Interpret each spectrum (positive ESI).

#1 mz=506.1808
# WEAK (<5%)
151.038 / 181.047 / 183.075 / 187.082 / 203.178 / 212.046 / 227.082 / 234.080 / 249.048 / 273.062 / 341.117 / 345.135 [C19H21O6+] / 375.148 / 378.195 / 382.145
# MEDIUM (5-25%)
203.070 [C12H11O3+] / 246.086 / 259.094 / 262.105 / 283.104
# STRONG (>25%)
245.081 [C14H13O4+] / 267.063
Annotation: Tentative composition C28H28NO8+. This ion alone may not settle the call. Eluted at 231 s.

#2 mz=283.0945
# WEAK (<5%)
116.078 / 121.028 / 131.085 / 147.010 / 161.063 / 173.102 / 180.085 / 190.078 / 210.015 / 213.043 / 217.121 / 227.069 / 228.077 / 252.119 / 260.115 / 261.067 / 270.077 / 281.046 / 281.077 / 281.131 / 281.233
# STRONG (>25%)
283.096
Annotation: Tentative composition C15H16NaO4+. This ion alone may not settle the call. Eluted at 235 s.

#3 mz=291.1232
# WEAK (<5%)
187.091 / 189.056 [C11H9O3+] / 191.035 [C10H7O4+] / 202.029 / 203.032 / 203.073 [C12H11O3+] / 205.048 / 218.052 / 219.063 / 227.071 [C14H11O3+] / 229.085 [C14H13O3+] / 245.082 [C14H13O4+] / 251.075 / 259.098 [C15H15O4+] / 260.104 / 274.064 / 276.095 / 289.096
# MEDIUM (5-25%)
217.049 [C12H9O4+] / 233.084 / 261.077 [C14H13O5+]
# STRONG (>25%)
291.124 [C16H19O5+ (precursor)]
Annotation: Likely formula C16H18O5 ([M+H]+, ion C16H19O5+). Eluted at 241 s.
Candidates for C16H18O5 [M+H]+, with the chance of each: COc1cc(O)c2c(=O)cc(C)oc2c1CC1OC1(C)C: 0.19; COc1cc(O)c2c(=O)cc(C)oc2c1CC=C(C)CO (in silico): 0.05; 5-O-Methylvisamminol, COc1c2c(cc3oc(C)cc(=O)c13)OC(C(C)(C)O)C2: 0.04; other: 0.72

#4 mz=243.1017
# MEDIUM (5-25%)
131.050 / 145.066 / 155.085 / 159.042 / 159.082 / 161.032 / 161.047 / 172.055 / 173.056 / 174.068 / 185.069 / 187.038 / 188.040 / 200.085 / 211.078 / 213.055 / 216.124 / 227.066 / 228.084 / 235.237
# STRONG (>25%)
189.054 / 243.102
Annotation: Ion formula C15H15O3+; adduct and structure open. Eluted at 243 s.

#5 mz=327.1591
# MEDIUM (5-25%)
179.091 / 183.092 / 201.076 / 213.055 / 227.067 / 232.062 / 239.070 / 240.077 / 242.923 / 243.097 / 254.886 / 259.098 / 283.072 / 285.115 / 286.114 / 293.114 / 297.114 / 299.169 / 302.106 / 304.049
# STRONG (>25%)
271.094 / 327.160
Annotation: Tentative composition C20H23O4+. Eluted at 244 s.

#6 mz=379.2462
# WEAK (<5%)
125.060 [C7H9O2+] / 149.054 / 163.059 [C6H11O5+] / 173.123 / 188.088 / 222.824 / 239.070 / 242.084 / 247.010 / 255.097 / 278.180 / 299.075 / 325.662 / 330.116 / 334.129 / 335.009 / 350.055 / 376.014 / 377.159
# MEDIUM (5-25%)
258.043
# STRONG (>25%)
277.179 / 379.247 [C20H36NaO5+ (precursor)]
Annotation: Tentative composition C20H36NaO5+. A better scan would help confirm this. Eluted at 250 s.

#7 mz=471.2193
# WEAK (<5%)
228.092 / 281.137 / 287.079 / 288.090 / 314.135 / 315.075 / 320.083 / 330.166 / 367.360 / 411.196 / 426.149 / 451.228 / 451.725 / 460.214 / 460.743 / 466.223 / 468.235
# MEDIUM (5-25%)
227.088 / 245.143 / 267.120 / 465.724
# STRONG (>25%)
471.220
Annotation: Tentative composition C21H36NaO10+. A better scan would help confirm this. Eluted at 251 s.

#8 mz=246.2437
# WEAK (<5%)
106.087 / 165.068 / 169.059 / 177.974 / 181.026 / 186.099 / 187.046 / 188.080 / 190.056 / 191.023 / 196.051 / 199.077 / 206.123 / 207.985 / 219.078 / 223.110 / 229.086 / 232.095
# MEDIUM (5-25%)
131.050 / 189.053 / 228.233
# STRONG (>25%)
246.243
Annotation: Ion formula C14H32NO2+; adduct and structure open. A better scan would help confirm this. Eluted at 252 s.

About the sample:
Organism: Citrus sinensis
Mass spectrometer: maXis 4G
Preparation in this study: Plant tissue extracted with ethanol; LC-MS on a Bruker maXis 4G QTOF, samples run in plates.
Material: Roots
Hlb disease rating: 4.5
Strain: Parson Brown
Genotype: rootstock: Sour Orange
Health: Sick
Title: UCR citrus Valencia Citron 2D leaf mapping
